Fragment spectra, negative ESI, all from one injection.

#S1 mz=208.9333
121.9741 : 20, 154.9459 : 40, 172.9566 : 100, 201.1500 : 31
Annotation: Reads as inorganic or metal-containing ion. (p = 0.65). Retention time: 1.0 min. CE 30.

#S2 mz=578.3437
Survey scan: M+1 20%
279.2315 : 100 C18H31O2-, 279.2666 : 3, 504.3071 : 21 C25H47NO7P- (loss of C3H6O2)
Annotation: A weak lead: LPC 18:2, C26H50NO7P, [M+CH3COO]-. (p = 0.54). Retention time: 1.0 min. CE 30.

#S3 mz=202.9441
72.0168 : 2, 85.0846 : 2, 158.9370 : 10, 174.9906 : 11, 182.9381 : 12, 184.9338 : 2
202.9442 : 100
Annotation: Reads as inorganic or metal-containing ion. (p = 0.80). Retention time: 1.0 min. CE 30.

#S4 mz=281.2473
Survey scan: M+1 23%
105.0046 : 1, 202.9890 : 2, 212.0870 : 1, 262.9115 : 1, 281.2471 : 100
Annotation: Ion formula probably C18H33O2-. Retention time: 1.1 min. CE 30.

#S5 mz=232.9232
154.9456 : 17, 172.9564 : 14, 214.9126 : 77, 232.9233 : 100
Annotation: Reads as inorganic or metal-containing ion. (p = 0.80). Retention time: 1.1 min. CE 30.

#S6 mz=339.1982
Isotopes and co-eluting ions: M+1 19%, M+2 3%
183.0114 : 2 C8H7O3S- (loss of C11H24), 184.0181 : 2 C8H8O3S-•, 201.1480 : 1 C11H21O3- (loss of C8H10S), 256.9009 : 1, 339.1982 : 100 C19H31O3S- (precursor)
Annotation: Ion formula probably C19H31O3S-. A better scan would help confirm this. (p = 0.73). Retention time: 1.1 min. CE 30.

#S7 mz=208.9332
130.1293 : 24, 154.9458 : 85, 172.9563 : 100 C7H3Cl2O- (loss of HCl)
Annotation: The ion is C7H4Cl3O-. A better scan would help confirm this. (p = 0.94). Retention time: 1.1 min. CE 30.

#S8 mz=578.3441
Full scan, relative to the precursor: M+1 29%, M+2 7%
199.0690 : 2, 242.0795 : 2, 279.2316 : 100 C18H31O2-, 504.3082 : 28 C25H47NO7P- (loss of C3H6O2)
Annotation: A weak lead: LPC 18:2, C26H50NO7P, [M+CH3COO]-. (p = 0.67). Retention time: 1.1 min. CE 30.

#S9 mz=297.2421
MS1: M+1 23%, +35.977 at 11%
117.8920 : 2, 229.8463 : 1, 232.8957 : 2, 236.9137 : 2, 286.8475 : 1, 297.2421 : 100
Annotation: Ion formula probably C18H33O3-. May be an in-source fragment. Retention time: 1.1 min. CE 30.

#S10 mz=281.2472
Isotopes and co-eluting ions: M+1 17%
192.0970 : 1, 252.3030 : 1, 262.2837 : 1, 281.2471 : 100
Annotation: Ion formula probably C18H33O2-. Retention time: 1.1 min. CE 30.

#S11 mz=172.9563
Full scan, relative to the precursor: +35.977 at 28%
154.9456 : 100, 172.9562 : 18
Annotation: Ion formula probably C7H3Cl2O-. May be an in-source fragment. (p = 0.84). Retention time: 1.1 min. CE 30.

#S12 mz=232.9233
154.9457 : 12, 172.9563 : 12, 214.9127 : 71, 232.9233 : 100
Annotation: Reads as inorganic or metal-containing ion. (p = 0.80). Retention time: 1.1 min. CE 30.

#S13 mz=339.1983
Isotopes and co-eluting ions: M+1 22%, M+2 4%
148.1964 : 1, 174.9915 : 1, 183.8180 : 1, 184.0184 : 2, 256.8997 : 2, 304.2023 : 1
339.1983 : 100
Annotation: Ion formula probably C19H31O3S-. A better scan would help confirm this. Retention time: 1.1 min. CE 30.

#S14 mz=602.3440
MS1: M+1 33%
78.9574 : 4, 224.0680 : 8 C7H15NO5P-, 242.0784 : 3, 259.2426 : 4 C19H31-, 303.2313 : 100 C20H31O2-, 528.3077 : 65 C27H47NO7P- (loss of C3H6O2)
551.7398 : 2
Annotation: Probably LPC 20:4, C28H50NO7P, as [M+CH3COO]-. (p = 0.82). Retention time: 1.1 min. CE 30.

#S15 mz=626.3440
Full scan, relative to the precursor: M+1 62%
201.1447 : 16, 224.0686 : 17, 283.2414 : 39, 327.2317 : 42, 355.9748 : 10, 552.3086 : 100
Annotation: Ion formula probably C32H53NO9P-. Retention time: 1.1 min. CE 30.

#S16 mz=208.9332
154.9457 : 81, 172.9563 : 100 C7H3Cl2O- (loss of HCl), 208.9319 : 21 C7H4Cl3O- (precursor)
Annotation: C7H4Cl3O-; most likely C7H5Cl3O as [M-H]-. No structure assigned. A better scan would help confirm this. (p = 0.79). Retention time: 1.1 min. CE 30.

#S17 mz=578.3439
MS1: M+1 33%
242.0781 : 3, 279.2315 : 100 C18H31O2-, 279.2661 : 4, 304.1971 : 4, 304.2307 : 3, 385.2592 : 3
504.3088 : 34
Annotation: Probably LPC 18:2, C26H50NO7P, as [M+CH3COO]-. (p = 0.84). Retention time: 1.1 min. CE 30.

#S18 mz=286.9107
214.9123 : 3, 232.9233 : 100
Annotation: Reads as inorganic or metal-containing ion. A better scan would help confirm this. (p = 0.78). Retention time: 1.1 min. CE 30.

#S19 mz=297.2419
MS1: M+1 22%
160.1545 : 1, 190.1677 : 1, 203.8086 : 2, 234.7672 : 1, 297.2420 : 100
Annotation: The ion is C18H33O3-. A better scan would help confirm this. Retention time: 1.1 min. CE 30.

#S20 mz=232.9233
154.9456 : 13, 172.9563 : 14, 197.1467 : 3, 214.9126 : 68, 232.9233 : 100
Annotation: Reads as inorganic or metal-containing ion. (p = 0.80). Retention time: 1.1 min. CE 30.

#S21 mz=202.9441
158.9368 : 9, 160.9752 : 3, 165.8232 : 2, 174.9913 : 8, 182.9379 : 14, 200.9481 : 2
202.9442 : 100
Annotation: Reads as inorganic or metal-containing ion. (p = 0.80). Retention time: 1.1 min. CE 30.

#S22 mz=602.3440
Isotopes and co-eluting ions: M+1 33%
78.9576 : 9 O3P-, 152.9948 : 2, 168.0414 : 2, 197.0507 : 9, 197.0698 : 2, 224.0678 : 18 C7H15NO5P-
242.0774 : 6 C7H17NO6P-, 259.2417 : 9 C19H31-, 303.2316 : 100 C20H31O2-, 528.3075 : 75 C27H47NO7P- (loss of C3H6O2)
Annotation: Ion formula probably C30H53NO9P-. (p = 0.82). Retention time: 1.2 min. CE 30.

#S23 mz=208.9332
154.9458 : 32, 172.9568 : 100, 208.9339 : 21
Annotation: Ion formula probably C7H4Cl3O-. A better scan would help confirm this. Retention time: 1.2 min. CE 30.

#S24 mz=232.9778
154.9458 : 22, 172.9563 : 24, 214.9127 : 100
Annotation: Reads as inorganic or metal-containing ion. (p = 0.80) The spectrum may be mixed. Retention time: 1.2 min. CE 30.

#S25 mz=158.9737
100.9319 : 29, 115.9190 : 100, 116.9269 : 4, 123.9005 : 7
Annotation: Reads as inorganic or metal-containing ion. (p = 0.80). Retention time: 1.2 min. CE 30.

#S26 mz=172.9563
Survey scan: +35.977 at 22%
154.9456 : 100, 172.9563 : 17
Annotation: Ion formula probably C7H3Cl2O-. May be an in-source fragment. (p = 0.84). Retention time: 1.2 min. CE 30.

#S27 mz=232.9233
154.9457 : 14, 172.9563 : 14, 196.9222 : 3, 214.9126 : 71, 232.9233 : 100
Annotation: Reads as inorganic or metal-containing ion. (p = 0.80). Retention time: 1.2 min. CE 30.

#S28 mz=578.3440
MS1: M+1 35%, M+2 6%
78.9576 : 4, 197.0738 : 2, 224.0682 : 9 C7H15NO5P-, 242.0773 : 2, 279.2315 : 100 C18H31O2-, 504.3074 : 48 C25H47NO7P- (loss of C3H6O2)
Annotation: Probably LPC 18:2, C26H50NO7P, as [M+CH3COO]-. (p = 0.86). Retention time: 1.2 min. CE 30.

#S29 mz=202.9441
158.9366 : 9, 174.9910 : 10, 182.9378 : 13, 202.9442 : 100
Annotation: Reads as inorganic or metal-containing ion. (p = 0.80). Retention time: 1.2 min. CE 30.

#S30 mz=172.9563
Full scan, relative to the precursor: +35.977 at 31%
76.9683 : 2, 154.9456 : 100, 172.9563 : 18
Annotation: Ion formula probably C7H3Cl2O-. May be an in-source fragment. (p = 0.83). Retention time: 1.2 min. CE 30.

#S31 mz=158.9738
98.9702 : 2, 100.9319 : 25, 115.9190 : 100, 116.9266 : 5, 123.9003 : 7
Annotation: Reads as inorganic or metal-containing ion. (p = 0.80). Retention time: 1.2 min. CE 30.

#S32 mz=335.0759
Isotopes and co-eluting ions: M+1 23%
135.0435 : 20 C8H7O2-, 161.0227 : 100 C9H5O3- (loss of C7H10O5), 173.0441 : 12 C7H9O5- (loss of C9H6O3), 179.0344 : 14 C9H7O4- (loss of C7H8O4), 316.8667 : 4, 335.0756 : 78 C16H15O8- (precursor)
Annotation: C16H15O8-; most likely C16H16O8 as [M-H]-. No structure assigned. (p = 0.87). Retention time: 1.2 min. CE 30.
Possible structures for C16H16O8 [M-H]- (probability): 10% 3-Caffeoylquinic acid lactone, O=C(C=Cc1ccc(O)c(O)c1)OC1CC2(O)CC(OC2=O)C1O; 9% 4-Caffeoyl-1,5-quinide, O=C(C=Cc1ccc(O)c(O)c1)OC1C(O)CC2(O)CC1OC2=O; 4% 4-o-caffeoylshikimic acid, O=C(C=Cc1ccc(O)c(O)c1)OC1C(O)C=C(C(=O)O)CC1O; 4% Dactylifric acid, O=C(C=Cc1ccc(O)c(O)c1)OC1C=C(C(=O)O)CC(O)C1O; 3% O=C(C=Cc1ccc(O)c(O)c1)OC1CC2(O)CC(O)C1OC2=O; 70% not listed

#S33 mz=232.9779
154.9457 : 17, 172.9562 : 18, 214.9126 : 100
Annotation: Reads as inorganic or metal-containing ion. (p = 0.80) The spectrum may be mixed. Retention time: 1.2 min. CE 30.

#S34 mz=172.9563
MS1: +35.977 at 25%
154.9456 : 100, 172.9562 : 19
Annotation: Ion formula probably C7H3Cl2O-. May be an in-source fragment. (p = 0.83). Retention time: 1.2 min. CE 30.

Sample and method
Instrument: Thermo Q Exactive Plus Orbitrap
Method: CSH, negative mode
Run type: pooled QC
Sample metadata: material: Jejunum
Dataset: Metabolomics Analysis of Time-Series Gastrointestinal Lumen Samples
